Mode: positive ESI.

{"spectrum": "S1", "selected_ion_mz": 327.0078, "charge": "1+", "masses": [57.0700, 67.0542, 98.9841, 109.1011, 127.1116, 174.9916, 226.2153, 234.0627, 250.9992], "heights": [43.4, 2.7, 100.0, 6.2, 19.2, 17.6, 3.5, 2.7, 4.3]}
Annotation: Best ion formula, uncertain: C9H19Cl3O4P+. Estimated probability 0.80. It comes off at 401 s. CE 40.
Assigned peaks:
- 57.0700 C4H9+
- 109.1011 C8H13+
- 127.1116 C8H15O+
Chance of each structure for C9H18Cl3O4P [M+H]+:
- Tris(2-chloropropyl) phosphate, CC(Cl)COP(=O)(OCC(C)Cl)OCC(C)Cl: 18%
- Tris(1-chloro-2-propyl)phosphate, CC(CCl)OP(=O)(OC(C)CCl)OC(C)CCl: 17%
- bis(1-chloropropan-2-yl) 2-chloropropyl phosphate, CC(Cl)COP(=O)(OC(C)CCl)OC(C)CCl: 6%
- 1-chloropropan-2-yl bis(2-chloropropyl) phosphate, CC(Cl)COP(=O)(OCC(C)Cl)OC(C)CCl: 4%
- Tris(3-chloropropyl) phosphate, O=P(OCCCCl)(OCCCCl)OCCCCl: 4%
- not listed: 51%

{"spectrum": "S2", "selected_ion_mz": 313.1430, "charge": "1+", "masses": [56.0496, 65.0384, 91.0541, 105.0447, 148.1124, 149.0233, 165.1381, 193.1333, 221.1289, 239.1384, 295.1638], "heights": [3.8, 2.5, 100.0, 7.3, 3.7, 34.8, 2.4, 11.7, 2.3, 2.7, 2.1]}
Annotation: By mass alone: 105.0447 C6H5N2+, 91.0541 C7H7+. It comes off at 400 s. CE 40.

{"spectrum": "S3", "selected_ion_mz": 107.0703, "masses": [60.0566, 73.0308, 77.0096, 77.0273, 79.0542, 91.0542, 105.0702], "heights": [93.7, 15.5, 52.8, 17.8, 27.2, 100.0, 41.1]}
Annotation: Likely formula C4H10O3 ([M+H]+, ion C4H11O3+). The spectrum may be mixed. It comes off at 401 s. CE 40.

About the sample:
MS platform: Thermo Q Exactive HF-X Orbitrap
This injection: run type: pooled QC; method: data-dependent MS/MS, positive mode; chromatography: HILIC; SeQuant ZIC- pHILIC (150 x 2.1mm,5um); material: Brain
Dataset: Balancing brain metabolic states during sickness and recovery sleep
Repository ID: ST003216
